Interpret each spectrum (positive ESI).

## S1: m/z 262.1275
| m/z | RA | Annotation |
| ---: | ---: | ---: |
| 84.0444 | 0.101 | C4H6NO+ |
| 84.0810 | 1.000 | C5H10N+ |
| 86.0964 | 0.596 | C5H12N+ |
| 116.0716 | 0.071 | C5H10NO2+ |
| 129.1017 | 0.084 |  |
| 130.0490 | 0.218 | C5H8NO3+ |
| 130.0828 | 0.094 |  |
| 132.1009 | 0.702 | C6H14NO2+ |
| 147.0744 | 0.105 |  |
| 152.0570 | 0.057 | C4H10NO5+ |
| 153.0471 | 0.060 |  |
| 155.0620 | 0.084 |  |
| 182.1151 | 0.070 |  |
| 200.1270 | 0.220 | C10H18NO3+ |
| 201.0677 | 0.121 |  |
| 216.1188 | 0.101 |  |
| 226.1402 | 0.064 |  |
| 243.1687 | 0.087 |  |
Annotation?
Likely formula C11H19NO6 ([M+H]+, ion C11H20NO6+). Estimated probability 0.74. Eluted at 0.3 min.

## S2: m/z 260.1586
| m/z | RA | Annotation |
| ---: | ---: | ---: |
| 83.0593 | 0.400 | C4H7N2+ |
| 84.0445 | 1.000 | C4H6NO+ |
| 85.0885 | 0.047 |  |
| 86.0974 | 0.656 | C5H12N+ |
| 101.0706 | 0.109 | C4H9N2O+ |
| 128.0713 | 0.134 | C6H10NO2+ |
| 128.1087 | 0.067 | C7H14NO+ |
| 129.0680 | 0.083 |  |
| 131.0478 | 0.047 |  |
| 132.1007 | 0.553 | C6H14NO2+ |
| 152.1061 | 0.072 | C9H14NO+ |
| 188.1277 | 0.106 | C9H18NO3+ |
| 196.1405 | 0.210 |  |
| 197.1257 | 0.398 |  |
| 214.1433 | 0.178 |  |
| 216.1208 | 0.281 | C10H18NO4+ |
| 242.1489 | 0.616 | C11H20N3O3+ |
| 243.1344 | 0.057 | C11H19N2O4+ |
Best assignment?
[M+H]+ of C11H21N3O4; a weak lead is Gln-Leu, CC(C)CC(NC(=O)C(N)CCC(N)=O)C(=O)O or something close to it. Likely class: Carboxylic acids and derivatives. Estimated probability 0.53. Eluted at 0.6 min.
Candidates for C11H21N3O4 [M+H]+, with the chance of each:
  Gln-Leu, CC(C)CC(NC(=O)C(N)CCC(N)=O)C(=O)O, p=0.53
  Gln-Ile, CCC(C)C(NC(=O)C(N)CCC(N)=O)C(=O)O, p=0.05
  other, p=0.42

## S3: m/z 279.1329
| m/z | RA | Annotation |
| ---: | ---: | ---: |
| 70.0655 | 0.052 | C4H8N+ |
| 91.0546 | 0.176 | C7H7+ |
| 116.0702 | 0.267 | C5H10NO2+ |
| 118.0639 | 0.035 |  |
| 119.0485 | 0.240 | C8H7O+ |
| 136.0743 | 1.000 | C8H10NO+ |
| 137.0786 | 0.088 |  |
What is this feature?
Likely tyrosyl-proline, NC(Cc1ccc(O)cc1)C(=O)N1CCCC1C(=O)O or a close isomer (C14H18N2O4, [M+H]+). Likely class: Carboxylic acids and derivatives. Estimated probability 0.77. Eluted at 0.7 min.
Candidates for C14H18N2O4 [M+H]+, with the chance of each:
  tyrosyl-proline, NC(Cc1ccc(O)cc1)C(=O)N1CCCC1C(=O)O, p=0.77
  other, p=0.23

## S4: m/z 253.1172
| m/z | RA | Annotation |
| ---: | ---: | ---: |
| 60.0474 | 0.042 |  |
| 103.0538 | 0.068 | C8H7+ |
| 107.0489 | 0.060 | C7H7O+ |
| 120.0802 | 1.000 | C8H10N+ |
| 121.0835 | 0.119 |  |
| 131.0502 | 0.061 | C9H7O+ |
| 149.0613 | 0.059 | C9H9O2+ |
| 166.0851 | 0.199 | C9H12NO2+ |
| 206.1045 | 0.040 |  |
| 207.1111 | 0.049 | C11H15N2O2+ |
Identity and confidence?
[M+H]+ of C12H16N2O4; a weak lead is Ser-phe, NC(CO)C(=O)NC(Cc1ccccc1)C(=O)O or something close to it. Likely class: Carboxylic acids and derivatives. Estimated probability 0.67. Eluted at 0.8 min.
Candidates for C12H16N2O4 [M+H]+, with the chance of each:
  Ser-phe, NC(CO)C(=O)NC(Cc1ccccc1)C(=O)O, p=0.67
  other, p=0.33

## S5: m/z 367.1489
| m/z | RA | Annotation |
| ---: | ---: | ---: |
| 118.0633 | 0.132 |  |
| 130.0641 | 0.281 | C9H8N+ indolylmethyl (quinolinium) |
| 132.0795 | 0.179 | C9H10N+ |
| 144.0795 | 0.291 | C10H10N+ |
| 146.0582 | 0.702 |  |
| 147.0632 | 0.095 |  |
| 156.0785 | 0.305 |  |
| 168.0804 | 0.150 | C12H10N+ |
| 170.0575 | 0.134 |  |
| 183.0900 | 0.130 | C12H11N2+ |
| 188.0698 | 1.000 | C11H10NO2+ |
| 189.0727 | 0.094 |  |
| 218.0636 | 0.121 | C8H12NO6+ |
| 229.0962 | 0.276 | C13H13N2O2+ |
| 258.1098 | 0.093 |  |
| 276.1210 | 0.108 |  |
| 303.1345 | 0.113 | C16H19N2O4+ |
| 332.1127 | 0.226 | C17H18NO6+ |
What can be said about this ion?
Likely 1-beta-D-Glucopyranosyl-L-tryptophan, NC(Cc1cn(C2OC(CO)C(O)C(O)C2O)c2ccccc12)C(=O)O (C17H22N2O7, [M+H]+). Likely class: Nucleoside and nucleotide analogues. Estimated probability 0.71. Eluted at 0.9 min.
Candidates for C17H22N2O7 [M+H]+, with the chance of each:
  1-beta-D-Glucopyranosyl-L-tryptophan, NC(Cc1cn(C2OC(CO)C(O)C(O)C2O)c2ccccc12)C(=O)O, p=0.71
  Tryptophan 2-C-mannoside, NC(Cc1c(C2OC(CO)C(O)C(O)C2O)[nH]c2ccccc12)C(=O)O, p=0.09
  other, p=0.20

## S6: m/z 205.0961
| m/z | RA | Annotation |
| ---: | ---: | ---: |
| 91.0543 | 0.060 | C7H7+ |
| 115.0533 | 0.207 | C9H7+ |
| 116.0578 | 0.033 |  |
| 117.0579 | 0.150 |  |
| 118.0645 | 1.000 | C8H8N+ (*c1c[nH]c2ccccc12) |
| 119.0674 | 0.072 |  |
| 130.0641 | 0.192 | C9H8N+ indolylmethyl (quinolinium) |
| 132.0797 | 0.319 | C9H10N+ (*Cc1c[nH]c2ccccc12) |
| 142.0640 | 0.246 | C10H8N+ |
| 143.0717 | 0.543 |  |
| 144.0793 | 0.467 | C10H10N+ |
| 145.0824 | 0.046 |  |
| 146.0590 | 0.966 | C9H8NO+ |
| 147.0620 | 0.085 |  |
| 159.0908 | 0.150 | C10H11N2+ tryptophan immonium |
| 170.0590 | 0.172 | C11H8NO+ |
| 188.0695 | 0.133 | C11H10NO2+ |
Best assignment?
Likely Tryptophan, NC(Cc1c[nH]c2ccccc12)C(=O)O (C11H12N2O2, [M+H]+). Likely class: Indoles and derivatives. Estimated probability 0.72. Eluted at 0.9 min.
Candidates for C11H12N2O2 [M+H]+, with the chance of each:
  Tryptophan, NC(Cc1c[nH]c2ccccc12)C(=O)O, p=0.72
  other, p=0.28

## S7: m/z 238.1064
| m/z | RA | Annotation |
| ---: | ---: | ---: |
| 91.0543 | 0.031 |  |
| 103.0531 | 0.082 | C8H7+ |
| 105.0691 | 0.244 | C8H9+ |
| 107.0491 | 0.053 | C7H7O+ |
| 117.0565 | 0.177 | C5H9O3+ |
| 119.0724 | 0.060 |  |
| 120.0793 | 0.450 | C8H10N+ |
| 121.0856 | 0.036 |  |
| 130.0628 | 0.121 |  |
| 132.0798 | 1.000 | C9H10N+ |
| 133.0831 | 0.078 |  |
| 135.0807 | 0.054 | C9H11O+ |
| 142.9986 | 0.033 |  |
| 163.0382 | 0.038 |  |
| 166.0864 | 0.031 |  |
| 192.1016 | 0.264 | C11H14NO2+ |
| 193.1033 | 0.042 |  |
Which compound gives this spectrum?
[M+H]+ of C12H15NO4; a weak lead is 2-[(2-methoxyacetyl)amino]-3-phenylpropanoic acid, COCC(=O)NC(Cc1ccccc1)C(=O)O or something close to it. Likely class: Carboxylic acids and derivatives. Estimated probability 0.51. Eluted at 0.9 min.
Candidates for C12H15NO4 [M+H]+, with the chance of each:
  2-[(2-methoxyacetyl)amino]-3-phenylpropanoic acid, COCC(=O)NC(Cc1ccccc1)C(=O)O, p=0.34
  N-lactoyl-phenylalanine, CC(O)C(=O)NC(Cc1ccccc1)C(=O)O, p=0.05
  other, p=0.61

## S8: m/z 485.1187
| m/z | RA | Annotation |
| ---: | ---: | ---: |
| 76.0217 | 0.107 | C2H6NS+ |
| 114.0360 | 1.000 | C5H8NS+ |
| 119.0511 | 0.151 |  |
| 130.0474 | 0.172 |  |
| 136.0780 | 0.250 |  |
| 142.0300 | 0.137 |  |
| 144.0113 | 0.282 | C5H6NO2S+ |
| 145.0589 | 0.323 |  |
| 153.0661 | 0.205 | C7H9N2O2+ |
| 162.0212 | 0.585 | C5H8NO3S+ |
| 172.0237 | 0.461 |  |
| 178.0345 | 0.644 |  |
| 179.0468 | 0.845 |  |
| 199.0701 | 0.506 |  |
| 233.0571 | 0.419 |  |
| 236.0213 | 0.127 |  |
| 275.0501 | 0.115 |  |
| 308.0898 | 0.175 |  |
What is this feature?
[M+H]+ of C16H28N4O7S3; a weak lead is Sulforaphane-glutathione, C[S+]([O-])CCCCN=C(S)SCC(NC(=O)CCC(N)C(=O)O)C(=O)NCC(=O)O or something close to it. Likely class: Carboxylic acids and derivatives. Estimated probability 0.66. Eluted at 1.2 min.
Candidates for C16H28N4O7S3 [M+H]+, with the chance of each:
  Sulforaphane-glutathione, C[S+]([O-])CCCCN=C(S)SCC(NC(=O)CCC(N)C(=O)O)C(=O)NCC(=O)O, p=0.66
  other, p=0.34

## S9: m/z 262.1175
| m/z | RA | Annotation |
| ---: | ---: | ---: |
| 103.0536 | 0.154 | C8H7+ |
| 118.0646 | 0.080 | C8H8N+ |
| 120.0797 | 1.000 | C8H10N+ |
| 130.0633 | 0.258 |  |
| 131.0498 | 0.096 | C9H7O+ |
| 132.0432 | 0.053 | C8H6NO+ |
| 132.0790 | 0.142 |  |
| 142.0664 | 0.066 | C10H8N+ |
| 144.0809 | 0.215 | C10H10N+ |
| 146.0580 | 0.583 | C4H8N3O3+ |
| 159.0912 | 0.182 | C10H11N2+ |
| 160.0742 | 0.056 | C10H10NO+ |
| 169.0798 | 0.051 |  |
| 170.0561 | 0.156 | C6H8N3O3+ |
| 171.0905 | 0.099 | C11H11N2+ |
| 188.0696 | 0.637 | C11H10NO2+ |
| 189.0582 | 0.080 |  |
Which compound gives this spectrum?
[M+H]+ of C13H15N3O3; a weak lead is Glycyl-tryptophan, NCC(=O)NC(Cc1c[nH]c2ccccc12)C(=O)O or something close to it. Likely class: Carboxylic acids and derivatives. Estimated probability 0.70. Eluted at 1.6 min.
Candidates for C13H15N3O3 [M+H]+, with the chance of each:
  Glycyl-tryptophan, NCC(=O)NC(Cc1c[nH]c2ccccc12)C(=O)O, p=0.70
  other, p=0.30

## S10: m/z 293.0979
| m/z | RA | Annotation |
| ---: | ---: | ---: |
| 70.0661 | 0.291 | C4H8N+ |
| 91.0533 | 0.080 | C7H7+ |
| 114.0362 | 0.875 | C5H8NS+ |
| 115.0398 | 0.080 |  |
| 116.0702 | 1.000 | C5H10NO2+ |
| 117.0748 | 0.036 |  |
| 118.0658 | 0.073 | C8H8N+ |
| 119.0497 | 0.260 | C8H7O+ |
| 130.0310 | 0.204 | C5H8NOS+ |
| 136.0748 | 0.478 | C8H10NO+ |
| 137.0793 | 0.044 |  |
| 158.0265 | 0.048 | C6H8NO2S+ |
| 178.0343 | 0.138 |  |
| 183.0955 | 0.085 | C9H15N2S+ |
| 229.0986 | 0.659 | C10H17N2O2S+ |
| 230.1034 | 0.078 |  |
What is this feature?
Likely formula C11H20N2O3S2 ([M+H]+, ion C11H21N2O3S2+). Likely class: Carboxylic acids and derivatives. Estimated probability 0.83. Eluted at 2.1 min.

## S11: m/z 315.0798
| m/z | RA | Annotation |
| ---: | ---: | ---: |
| 86.0964 | 0.067 | C5H12N+ |
| 116.0699 | 0.076 | C5H10NO2+ |
| 138.0513 | 0.158 | C5H9NNaO2+ |
| 144.0431 | 1.000 |  |
| 145.0474 | 0.046 |  |
| 158.0899 | 0.093 |  |
| 173.1222 | 0.038 |  |
| 175.1157 | 0.218 | C9H19OS+ |
| 184.0405 | 0.037 |  |
| 199.1790 | 0.037 |  |
| 200.0158 | 0.339 |  |
What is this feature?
Likely formula C11H20N2O3S2 ([M+Na]+, ion C11H20N2NaO3S2+). Likely class: Carboxylic acids and derivatives. This ion alone may not settle the call. Estimated probability 0.80. Eluted at 2.1 min.

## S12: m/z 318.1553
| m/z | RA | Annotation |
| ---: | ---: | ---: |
| 116.0692 | 0.041 |  |
| 130.0957 | 0.046 | C5H12N3O+ |
| 144.0431 | 1.000 |  |
| 145.0464 | 0.104 |  |
| 158.0915 | 0.054 | C6H12N3O2+ |
| 175.1181 | 0.214 | C6H15N4O2+ |
| 318.1567 | 0.044 | C15H20N5O3+ precursor |
Best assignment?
Tentatively N-(1H-indolyl-3-carbonyl)-arginine (2), N=C(N)NCCCC(NC(=O)c1c[nH]c2ccccc12)C(=O)O (C15H19N5O3, [M+H]+). Likely class: Carboxylic acids and derivatives. Estimated probability 0.55. Eluted at 2.1 min.
Candidates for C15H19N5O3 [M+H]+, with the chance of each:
  N-(1H-indolyl-3-carbonyl)-arginine (2), N=C(N)NCCCC(NC(=O)c1c[nH]c2ccccc12)C(=O)O, p=0.55
  other, p=0.45

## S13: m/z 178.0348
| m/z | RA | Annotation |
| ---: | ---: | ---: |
| 71.9911 | 1.000 | C2H2NS+ |
| 73.9863 | 0.031 |  |
| 114.0368 | 0.480 | C5H8NS+ (*CCCCN=C=S) |
| 115.0408 | 0.043 |  |
| 119.0524 | 0.129 | C5H11OS+ (*CCCC[S+](C)[O-]) |
What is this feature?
Likely sulforaphane, C[S+]([O-])CCCCN=C=S (C6H11NOS2, [M+H]+). Estimated probability 0.85. Eluted at 3.1 min.
Candidates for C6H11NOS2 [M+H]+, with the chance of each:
  sulforaphane, C[S+]([O-])CCCCN=C=S, p=0.85
  1-isothiocyanato-3-methylsulfinylbutane, CC(CCN=C=S)S(C)=O, p=0.03
  other, p=0.12

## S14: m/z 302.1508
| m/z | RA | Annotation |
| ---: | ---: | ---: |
| 114.0540 | 0.052 | C5H8NO2+ |
| 116.0696 | 0.060 | C5H10NO2+ |
| 125.0732 | 0.102 |  |
| 129.1047 | 0.047 |  |
| 130.0652 | 0.105 | C9H8N+ |
| 132.0798 | 0.487 | C9H10N+ |
| 142.0660 | 0.058 | C10H8N+ |
| 143.0724 | 0.034 |  |
| 144.0803 | 0.128 | C10H10N+ |
| 159.0920 | 1.000 | C10H11N2+ |
| 160.0945 | 0.138 |  |
| 170.0601 | 0.157 | C11H8NO+ |
| 172.0736 | 0.057 | C6H10N3O3+ |
| 195.0217 | 0.055 |  |
| 257.1321 | 0.051 |  |
Best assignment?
Likely trp-pro, NC(Cc1c[nH]c2ccccc12)C(=O)N1CCCC1C(=O)O or a close isomer (C16H19N3O3, [M+H]+). Likely class: Carboxylic acids and derivatives. Estimated probability 0.84. Eluted at 3.2 min.
Candidates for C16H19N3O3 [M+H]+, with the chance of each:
  trp-pro, NC(Cc1c[nH]c2ccccc12)C(=O)N1CCCC1C(=O)O, p=0.84
  other, p=0.16

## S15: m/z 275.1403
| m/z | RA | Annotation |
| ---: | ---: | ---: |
| 145.0505 | 0.092 |  |
| 146.0606 | 0.087 | C9H8NO+ |
| 147.0668 | 0.077 |  |
| 148.0756 | 0.308 | C9H10NO+ |
| 160.0637 | 0.179 |  |
| 171.0544 | 0.073 | C10H7N2O+ |
| 176.0705 | 0.111 | C10H10NO2+ |
| 197.0842 | 0.057 |  |
| 199.0879 | 0.128 | C12H11N2O+ |
| 202.1242 | 0.154 | C13H16NO+ |
| 213.1027 | 0.123 | C13H13N2O+ |
| 214.1093 | 0.214 |  |
| 215.1160 | 0.143 | C13H15N2O+ |
| 229.1342 | 1.000 | C14H17N2O+ |
| 230.1369 | 0.119 |  |
| 245.0935 | 0.167 | C13H13N2O3+ |
| 260.1177 | 0.070 |  |
| 275.1404 | 0.689 | C15H19N2O3+ precursor |
Annotation?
Likely formula C15H18N2O3 ([M+H]+, ion C15H19N2O3+). Estimated probability 0.88. Eluted at 4.0 min.

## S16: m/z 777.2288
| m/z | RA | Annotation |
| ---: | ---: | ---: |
| 175.0381 | 0.045 |  |
| 207.0656 | 0.451 | C11H11O4+ |
| 229.0480 | 0.083 |  |
| 329.0834 | 0.067 |  |
| 331.1061 | 0.055 |  |
| 351.1090 | 0.090 |  |
| 369.1172 | 0.047 |  |
| 553.1572 | 1.000 |  |
| 554.1609 | 0.222 |  |
| 777.2200 | 0.114 | C34H42NaO19+ precursor |
Best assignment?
[M+Na]+ of C34H42O19; a weak lead is COc1cc(C=CC(=O)OC2OC(COC3OC(CO)C(O)C(O)C3O)C(OC(=O)C=Cc3cc(OC)c(O)c(OC)c3)C(O)C2O)cc(OC)c1O or something close to it. Likely class: Cinnamic acids and derivatives. Estimated probability 0.52. Eluted at 4.2 min.
Candidates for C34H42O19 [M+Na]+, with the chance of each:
  1,2-Disinapoylgentiobiose, COc1cc(C=CC(=O)OC2OC(COC3OC(CO)C(O)C(O)C3O)C(O)C(O)C2OC(=O)C=Cc2cc(OC)c(O)c(OC)c2)cc(OC)c1O, p=0.21
  Sibiricose A4, COc1cc(C=CC(=O)OC2C(CO)OC(OC3(CO)OC(CO)C(O)C3OC(=O)C=Cc3cc(OC)c(O)c(OC)c3)C(O)C2O)cc(OC)c1O, p=0.07
  COc1cc(C=CC(=O)OCC2OC(OCC3OC(OC(=O)C=Cc4cc(OC)c(O)c(OC)c4)C(O)C(O)C3O)C(O)C(O)C2O)cc(OC)c1O, p=0.06
  COc1cc(C=CC(=O)OC2OC(COC3OC(CO)C(O)C(O)C3O)C(OC(=O)C=Cc3cc(OC)c(O)c(OC)c3)C(O)C2O)cc(OC)c1O, p=0.04
  3',6-Disinapoylsucrose, COc1cc(C=CC(=O)OCC2OC(OC3(CO)OC(CO)C(O)C3OC(=O)C=Cc3cc(OC)c(O)c(OC)c3)C(O)C(O)C2O)cc(OC)c1O, p=0.04
  other, p=0.58

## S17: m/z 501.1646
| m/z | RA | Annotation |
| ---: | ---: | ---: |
| 145.0285 | 0.168 | C9H5O2+ |
| 177.0552 | 1.000 | C10H9O3+ |
| 178.0589 | 0.113 |  |
| 195.0656 | 0.044 | C10H11O4+ |
What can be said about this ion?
Likely formula C22H30O14 ([M+H-H2O]+, ion C22H29O13+). Likely class: Cinnamic acids and derivatives. Estimated probability 0.88. Eluted at 4.2 min.
Candidates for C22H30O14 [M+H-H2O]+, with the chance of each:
  Sibiricose A5, COc1cc(C=CC(=O)OC2C(O)C(CO)OC2(CO)OC2OC(CO)C(O)C(O)C2O)ccc1O, p=0.08
  Arillatose B, COc1cc(C=CC(=O)OCC2OC(OC3(CO)OC(CO)C(O)C3O)C(O)C(O)C2O)ccc1O, p=0.06
  other, p=0.86

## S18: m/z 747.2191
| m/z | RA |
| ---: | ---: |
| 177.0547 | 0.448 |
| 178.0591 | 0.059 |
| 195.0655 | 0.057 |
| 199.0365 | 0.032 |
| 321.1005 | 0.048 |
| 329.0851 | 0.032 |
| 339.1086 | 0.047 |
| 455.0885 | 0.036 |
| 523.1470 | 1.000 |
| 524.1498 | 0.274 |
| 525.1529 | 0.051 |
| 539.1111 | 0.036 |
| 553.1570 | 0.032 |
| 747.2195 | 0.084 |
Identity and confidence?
Likely formula C33H40O18 ([M+Na]+, ion C33H40NaO18+). Eluted at 4.2 min.

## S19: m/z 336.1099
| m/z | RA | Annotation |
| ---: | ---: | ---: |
| 117.0576 | 0.100 |  |
| 128.0498 | 0.089 | C9H6N+ |
| 129.0566 | 0.052 |  |
| 130.0651 | 0.082 | C9H8N+ |
| 145.0524 | 0.358 |  |
| 146.0582 | 0.067 |  |
| 160.0759 | 1.000 | C10H10NO+ |
| 161.0794 | 0.097 |  |
Annotation?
[M+H]+ of C16H17NO7; a weak lead is COn1cc(CC2(O)C(=O)OC3C(O)COC32O)c2ccccc21 or something close to it. Estimated probability 0.53. Eluted at 4.3 min.
Candidates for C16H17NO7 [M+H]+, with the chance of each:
  COn1cc(CC2(O)C(=O)OC3C(O)COC32O)c2ccccc21, p=0.53
  other, p=0.47

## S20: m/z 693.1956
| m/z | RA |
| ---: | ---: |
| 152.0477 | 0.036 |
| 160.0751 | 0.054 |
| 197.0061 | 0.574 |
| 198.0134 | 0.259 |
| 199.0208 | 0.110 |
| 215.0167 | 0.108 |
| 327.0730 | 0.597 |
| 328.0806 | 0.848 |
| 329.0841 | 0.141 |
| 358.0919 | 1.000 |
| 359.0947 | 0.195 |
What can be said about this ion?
Ion formula probably C32H34N2NaO14+. Estimated probability 0.68. Eluted at 4.3 min.

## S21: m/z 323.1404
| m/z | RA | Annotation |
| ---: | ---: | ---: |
| 130.0646 | 0.186 | C9H8N+ |
| 145.0489 | 0.072 |  |
| 146.0601 | 0.086 | C9H8NO+ |
| 148.0759 | 0.126 | C9H10NO+ |
| 159.0699 | 0.070 |  |
| 171.0566 | 0.111 | C10H7N2O+ |
| 176.0715 | 0.081 | C10H10NO2+ |
| 186.0803 | 0.310 |  |
| 217.0605 | 0.186 | C11H9N2O3+ |
| 235.0989 | 0.095 |  |
| 250.1240 | 0.376 | C17H16NO+ |
| 251.1252 | 0.086 |  |
| 261.1032 | 0.073 | C17H13N2O+ |
| 262.1102 | 0.081 |  |
| 277.1360 | 0.519 | C18H17N2O+ |
| 278.1394 | 0.128 |  |
| 308.1207 | 0.083 |  |
| 323.1412 | 1.000 | C19H19N2O3+ precursor |
What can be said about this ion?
Likely formula C19H18N2O3 ([M+H]+, ion C19H19N2O3+). Estimated probability 0.77. Eluted at 4.3 min.

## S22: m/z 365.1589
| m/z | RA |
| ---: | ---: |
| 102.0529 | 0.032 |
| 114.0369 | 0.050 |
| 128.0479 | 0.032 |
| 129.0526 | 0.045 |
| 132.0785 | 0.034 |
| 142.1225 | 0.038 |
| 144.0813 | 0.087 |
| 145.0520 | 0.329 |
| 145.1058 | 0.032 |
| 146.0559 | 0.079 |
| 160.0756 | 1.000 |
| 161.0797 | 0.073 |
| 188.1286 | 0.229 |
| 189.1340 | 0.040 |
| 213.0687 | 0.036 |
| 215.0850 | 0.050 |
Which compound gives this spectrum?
Ion formula probably C19H25O7+. This scan alone may not settle the call. Much of the strong signal is not assigned to this ion. Eluted at 4.8 min.

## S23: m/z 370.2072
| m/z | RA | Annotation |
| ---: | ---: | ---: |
| 91.0547 | 0.246 | C7H7+ |
| 93.0706 | 0.208 | C7H9+ |
| 95.0860 | 0.246 | C7H11+ |
| 105.0708 | 0.269 | C8H9+ |
| 107.0859 | 0.279 | C8H11+ |
| 119.0860 | 0.364 | C9H11+ |
| 131.0853 | 0.180 | C10H11+ |
| 133.1009 | 0.228 | C10H13+ |
| 145.1015 | 0.215 | C11H13+ |
| 147.1163 | 0.281 | C11H15+ |
| 204.1390 | 0.546 | C13H18NO+ |
| 206.1526 | 0.213 | C13H20NO+ |
| 222.1496 | 1.000 | C13H20NO2+ |
| 272.2026 | 0.198 |  |
| 274.2184 | 0.601 |  |
| 275.2038 | 0.252 |  |
| 292.2281 | 0.982 | C18H30NO2+ |
| 334.1875 | 0.189 | C19H28NO2S+ |
Identity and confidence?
Ion formula probably C19H32NO4S+. Estimated probability 0.53. Eluted at 5.6 min.

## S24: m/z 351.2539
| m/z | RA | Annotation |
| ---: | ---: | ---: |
| 95.0881 | 0.028 |  |
| 97.0609 | 0.026 |  |
| 135.0809 | 0.026 | C9H11O+ |
| 137.0598 | 0.043 | C8H9O2+ |
| 151.0755 | 0.037 | C9H11O2+ |
| 181.1283 | 0.025 |  |
| 305.2520 | 0.029 |  |
| 333.2466 | 0.237 | C21H33O3+ |
| 334.2418 | 0.077 |  |
| 351.2549 | 1.000 | C21H35O4+ precursor |
What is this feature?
Ion formula probably C21H35O4+. Estimated probability 0.71. Eluted at 6.9 min.

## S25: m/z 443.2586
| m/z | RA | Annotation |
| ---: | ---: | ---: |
| 95.0866 | 0.038 |  |
| 98.9843 | 0.278 | H4O4P+ |
| 155.0104 | 1.000 | C3H8O5P+ |
| 159.1190 | 0.049 |  |
| 183.0416 | 0.565 | C5H12O5P+ |
| 184.0469 | 0.043 |  |
| 261.2263 | 0.062 |  |
| 262.2274 | 0.044 |  |
Identity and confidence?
Ion formula probably C23H40O6P+. This ion alone may not settle the call. Estimated probability 0.73. Eluted at 7.1 min.

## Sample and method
Source given for the study: food metagenome
Instrument: maXis
Method: dilution 1x
Dataset: GFOP - subsets - Qemistree
